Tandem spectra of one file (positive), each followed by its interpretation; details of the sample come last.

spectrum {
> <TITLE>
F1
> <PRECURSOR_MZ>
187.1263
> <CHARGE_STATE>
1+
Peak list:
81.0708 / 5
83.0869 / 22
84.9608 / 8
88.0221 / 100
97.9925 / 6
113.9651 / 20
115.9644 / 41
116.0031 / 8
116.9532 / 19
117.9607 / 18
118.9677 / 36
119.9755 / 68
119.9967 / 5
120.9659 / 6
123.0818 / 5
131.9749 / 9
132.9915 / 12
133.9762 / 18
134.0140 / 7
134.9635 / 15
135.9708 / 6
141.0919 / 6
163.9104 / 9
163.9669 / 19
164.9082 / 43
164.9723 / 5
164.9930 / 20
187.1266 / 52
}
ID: Tentative composition C9H19N2S+. Some main peaks are unassigned, so the spectrum may be mixed. Eluted at 0.1 min.

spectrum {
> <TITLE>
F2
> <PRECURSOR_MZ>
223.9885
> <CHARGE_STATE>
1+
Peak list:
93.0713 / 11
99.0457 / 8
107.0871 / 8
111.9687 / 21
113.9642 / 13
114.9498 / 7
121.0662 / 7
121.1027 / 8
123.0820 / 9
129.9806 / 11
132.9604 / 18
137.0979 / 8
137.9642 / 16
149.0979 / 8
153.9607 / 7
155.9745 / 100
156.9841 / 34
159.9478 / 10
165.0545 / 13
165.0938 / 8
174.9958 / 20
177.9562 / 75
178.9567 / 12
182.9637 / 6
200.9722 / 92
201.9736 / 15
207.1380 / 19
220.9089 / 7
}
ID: Reads as inorganic or metal-containing ion. Estimated probability 0.80. Eluted at 0.1 min.

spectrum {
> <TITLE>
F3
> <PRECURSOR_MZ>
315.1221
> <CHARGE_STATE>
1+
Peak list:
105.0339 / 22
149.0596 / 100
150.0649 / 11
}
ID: Likely Diethylene glycol dibenzoate, O=C(OCCOCCOC(=O)c1ccccc1)c1ccccc1 or a close isomer (C18H18O5, [M+H]+). Estimated probability 0.89. Eluted at 0.2 min.
Structure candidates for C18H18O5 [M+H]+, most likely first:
  42% Diethylene glycol dibenzoate, O=C(OCCOCCOC(=O)c1ccccc1)c1ccccc1
  58% something else
Peak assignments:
  149.0596 C9H9O2+
  105.0339 C7H5O+

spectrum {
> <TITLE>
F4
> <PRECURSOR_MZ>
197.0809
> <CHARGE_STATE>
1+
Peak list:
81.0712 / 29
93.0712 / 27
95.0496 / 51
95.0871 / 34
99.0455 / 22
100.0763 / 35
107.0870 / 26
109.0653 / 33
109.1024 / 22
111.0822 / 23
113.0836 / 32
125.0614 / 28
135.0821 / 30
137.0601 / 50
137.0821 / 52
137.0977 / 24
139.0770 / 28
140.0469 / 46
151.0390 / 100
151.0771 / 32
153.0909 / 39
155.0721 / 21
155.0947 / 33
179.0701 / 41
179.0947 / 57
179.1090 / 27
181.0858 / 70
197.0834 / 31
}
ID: [M+H]+ of C10H12O4; best candidate, uncertain: Cantharidin, CC12C(=O)OC(=O)C1(C)C1CCC2O1. Eluted at 0.2 min.

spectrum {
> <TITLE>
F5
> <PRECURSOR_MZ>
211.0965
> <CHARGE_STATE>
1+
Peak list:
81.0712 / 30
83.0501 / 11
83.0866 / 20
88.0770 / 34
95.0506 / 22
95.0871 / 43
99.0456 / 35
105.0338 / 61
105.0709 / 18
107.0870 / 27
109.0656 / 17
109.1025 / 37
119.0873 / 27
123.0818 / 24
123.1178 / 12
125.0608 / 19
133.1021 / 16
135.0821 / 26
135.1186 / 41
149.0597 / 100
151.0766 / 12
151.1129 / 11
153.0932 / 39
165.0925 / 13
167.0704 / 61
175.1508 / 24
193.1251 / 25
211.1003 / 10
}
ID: Composition C11H15O4+; not identified further. Eluted at 0.2 min.

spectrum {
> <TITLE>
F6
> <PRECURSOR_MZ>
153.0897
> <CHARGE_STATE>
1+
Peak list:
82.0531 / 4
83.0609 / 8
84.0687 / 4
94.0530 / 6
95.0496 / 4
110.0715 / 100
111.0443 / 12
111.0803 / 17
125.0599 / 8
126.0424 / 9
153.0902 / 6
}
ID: Ion C9H13O2+, likely [M+H]+ of C9H12O2; structure open. Eluted at 0.2 min.

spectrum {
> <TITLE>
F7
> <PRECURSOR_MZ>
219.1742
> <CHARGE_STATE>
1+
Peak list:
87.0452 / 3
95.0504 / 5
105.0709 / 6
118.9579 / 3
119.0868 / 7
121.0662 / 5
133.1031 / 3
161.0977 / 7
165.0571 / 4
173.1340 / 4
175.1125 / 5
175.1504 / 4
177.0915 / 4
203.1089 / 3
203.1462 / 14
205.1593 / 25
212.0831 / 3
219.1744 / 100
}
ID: Composition C15H23O+; not identified further. Eluted at 0.4 min.

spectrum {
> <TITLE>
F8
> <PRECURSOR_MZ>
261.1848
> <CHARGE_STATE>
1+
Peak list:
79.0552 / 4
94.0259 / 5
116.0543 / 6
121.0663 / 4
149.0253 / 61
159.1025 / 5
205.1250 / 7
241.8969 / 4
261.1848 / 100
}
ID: Tentative composition C17H25O2+. A better scan would help confirm this. Eluted at 0.4 min.

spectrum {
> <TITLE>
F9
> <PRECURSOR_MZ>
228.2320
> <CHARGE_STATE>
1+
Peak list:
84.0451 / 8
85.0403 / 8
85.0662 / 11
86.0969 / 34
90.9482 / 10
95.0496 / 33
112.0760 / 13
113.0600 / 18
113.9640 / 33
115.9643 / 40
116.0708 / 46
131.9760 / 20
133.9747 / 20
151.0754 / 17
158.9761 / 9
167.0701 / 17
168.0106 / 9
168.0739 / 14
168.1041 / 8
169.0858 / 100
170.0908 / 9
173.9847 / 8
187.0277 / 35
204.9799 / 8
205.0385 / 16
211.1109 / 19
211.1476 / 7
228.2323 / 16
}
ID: Tentative composition C14H30NO+. A better scan would help confirm this. Some main peaks are unassigned, so the spectrum may be mixed. Eluted at 0.5 min.

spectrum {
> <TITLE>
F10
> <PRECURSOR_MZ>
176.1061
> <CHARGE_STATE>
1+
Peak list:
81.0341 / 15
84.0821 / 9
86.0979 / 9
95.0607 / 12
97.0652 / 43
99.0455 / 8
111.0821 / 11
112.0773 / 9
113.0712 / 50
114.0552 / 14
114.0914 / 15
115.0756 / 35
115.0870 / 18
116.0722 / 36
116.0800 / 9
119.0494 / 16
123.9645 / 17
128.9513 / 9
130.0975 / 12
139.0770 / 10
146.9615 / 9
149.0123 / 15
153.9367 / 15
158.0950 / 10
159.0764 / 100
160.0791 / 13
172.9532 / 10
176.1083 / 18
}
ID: Tentative composition C11H14NO+. A better scan would help confirm this. Eluted at 0.5 min.

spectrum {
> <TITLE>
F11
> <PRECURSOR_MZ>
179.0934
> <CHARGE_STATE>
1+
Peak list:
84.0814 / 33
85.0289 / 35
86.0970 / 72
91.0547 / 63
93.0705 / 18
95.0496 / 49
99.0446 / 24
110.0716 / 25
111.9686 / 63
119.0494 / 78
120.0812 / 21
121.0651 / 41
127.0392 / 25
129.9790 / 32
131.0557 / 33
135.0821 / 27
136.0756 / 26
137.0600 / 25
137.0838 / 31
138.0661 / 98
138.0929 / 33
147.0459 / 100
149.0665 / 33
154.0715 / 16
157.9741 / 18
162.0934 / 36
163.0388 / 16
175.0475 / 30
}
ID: Tentative composition C8H11N4O+. A better scan would help confirm this. Some main peaks are unassigned, so the spectrum may be mixed. Eluted at 0.5 min.

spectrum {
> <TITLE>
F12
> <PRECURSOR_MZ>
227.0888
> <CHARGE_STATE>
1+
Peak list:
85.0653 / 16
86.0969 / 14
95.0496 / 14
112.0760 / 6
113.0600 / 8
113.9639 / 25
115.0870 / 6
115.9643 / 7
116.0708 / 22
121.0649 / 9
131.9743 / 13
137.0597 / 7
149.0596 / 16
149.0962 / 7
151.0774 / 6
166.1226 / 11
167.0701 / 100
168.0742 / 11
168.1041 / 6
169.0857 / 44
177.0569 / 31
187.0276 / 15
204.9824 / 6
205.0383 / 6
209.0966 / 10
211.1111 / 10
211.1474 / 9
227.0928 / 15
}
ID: Low-mass fragments fit 116.0708 C5H10NO2+, 113.0600 C6H9O2+, 85.0653 C5H9O+. Eluted at 0.5 min.

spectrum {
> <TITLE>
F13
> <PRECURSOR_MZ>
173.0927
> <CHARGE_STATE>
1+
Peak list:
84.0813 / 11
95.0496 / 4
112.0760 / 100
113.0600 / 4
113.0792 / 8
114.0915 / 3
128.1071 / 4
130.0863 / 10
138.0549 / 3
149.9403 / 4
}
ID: Ion C7H13N2O3+, likely [M+H]+ of C7H12N2O3; structure open. Estimated probability 0.87. Eluted at 0.5 min.
Peak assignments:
  130.0863 C6H12NO2+
  112.0760 C6H10NO+
  84.0813 C5H10N+

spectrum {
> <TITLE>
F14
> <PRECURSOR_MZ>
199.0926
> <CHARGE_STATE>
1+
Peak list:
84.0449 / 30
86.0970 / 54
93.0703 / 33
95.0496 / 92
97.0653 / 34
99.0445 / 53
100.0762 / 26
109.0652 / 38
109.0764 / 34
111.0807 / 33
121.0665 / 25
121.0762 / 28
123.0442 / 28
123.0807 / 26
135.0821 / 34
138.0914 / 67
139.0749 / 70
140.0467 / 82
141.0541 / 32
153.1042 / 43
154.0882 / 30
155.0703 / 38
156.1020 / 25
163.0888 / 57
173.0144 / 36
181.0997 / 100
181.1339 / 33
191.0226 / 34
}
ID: Unknown. Eluted at 0.5 min.

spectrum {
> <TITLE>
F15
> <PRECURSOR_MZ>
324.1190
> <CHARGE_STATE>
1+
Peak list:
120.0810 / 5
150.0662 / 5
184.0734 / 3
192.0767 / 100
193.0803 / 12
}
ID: Precursor loses C5H8O4 to 192.0767. Tentative formulas, best first: C14H18N3O6+ (87% of fragment height). If right, neutral C14H17N3O6, [M+H]+. Assuming C14H18N3O6+: fragments: 192.0767 C9H10N3O2+, 150.0662 C7H8N3O+, 120.0810 C8H10N+. Eluted at 0.5 min.

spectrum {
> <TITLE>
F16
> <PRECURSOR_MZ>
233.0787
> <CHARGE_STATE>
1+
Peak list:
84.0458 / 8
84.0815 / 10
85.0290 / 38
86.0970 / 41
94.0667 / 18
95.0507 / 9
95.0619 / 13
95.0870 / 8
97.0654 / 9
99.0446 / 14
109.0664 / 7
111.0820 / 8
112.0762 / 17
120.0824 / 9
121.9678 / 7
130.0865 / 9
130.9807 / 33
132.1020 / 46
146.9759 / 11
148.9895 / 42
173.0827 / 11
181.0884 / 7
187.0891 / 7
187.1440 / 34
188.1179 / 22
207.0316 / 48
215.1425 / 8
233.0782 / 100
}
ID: Low-mass fragments fit 130.0865 C6H12NO2+, 112.0762 C6H10NO+, 99.0446 C5H7O2+, 97.0654 C6H9O+, 86.0970 C5H12N+, 85.0290 C4H5O2+, 84.0815 C5H10N+. Eluted at 0.6 min.

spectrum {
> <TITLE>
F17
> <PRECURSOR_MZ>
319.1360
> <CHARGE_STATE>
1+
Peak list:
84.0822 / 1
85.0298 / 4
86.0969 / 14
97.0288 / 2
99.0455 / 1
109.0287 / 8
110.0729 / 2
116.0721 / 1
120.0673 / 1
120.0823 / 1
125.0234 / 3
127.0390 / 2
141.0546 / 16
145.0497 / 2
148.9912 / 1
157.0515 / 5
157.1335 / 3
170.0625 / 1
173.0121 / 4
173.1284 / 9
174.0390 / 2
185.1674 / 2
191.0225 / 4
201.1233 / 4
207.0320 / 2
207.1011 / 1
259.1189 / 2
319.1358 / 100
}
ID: Probably not a sample metabolite as such: magnesium adduct ion, MgC14H24O5Na+. Estimated probability 0.55. Eluted at 0.6 min.

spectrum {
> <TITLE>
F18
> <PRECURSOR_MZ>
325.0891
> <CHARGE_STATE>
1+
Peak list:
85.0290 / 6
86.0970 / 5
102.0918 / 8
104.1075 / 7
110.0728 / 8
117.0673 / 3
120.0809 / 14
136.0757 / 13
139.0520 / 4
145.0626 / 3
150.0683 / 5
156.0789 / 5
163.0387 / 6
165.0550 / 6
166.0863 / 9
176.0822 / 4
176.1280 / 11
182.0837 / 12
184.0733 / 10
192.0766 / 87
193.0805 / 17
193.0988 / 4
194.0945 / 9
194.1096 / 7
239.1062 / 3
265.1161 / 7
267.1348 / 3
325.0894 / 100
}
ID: Low-mass fragments fit 120.0809 C8H10N+, 104.1075 C5H14NO+, 102.0918 C5H12NO+, 86.0970 C5H12N+, 85.0290 C4H5O2+. Eluted at 0.6 min.

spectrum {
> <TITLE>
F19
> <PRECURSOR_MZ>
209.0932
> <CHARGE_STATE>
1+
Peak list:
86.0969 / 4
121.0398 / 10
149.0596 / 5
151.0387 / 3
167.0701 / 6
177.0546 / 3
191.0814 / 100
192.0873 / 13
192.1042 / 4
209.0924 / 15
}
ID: Probably not a sample metabolite as such: calcium adduct ion, CaC7H18N2ONa+. Estimated probability 0.62. Eluted at 0.6 min.

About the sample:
Listed for the study as a whole: Homo sapiens, environmental samples
Instrument: Orbitrap (Q-Exactive)
Study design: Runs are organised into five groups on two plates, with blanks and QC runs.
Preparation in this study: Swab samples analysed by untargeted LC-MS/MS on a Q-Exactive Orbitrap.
Run details: material: swab
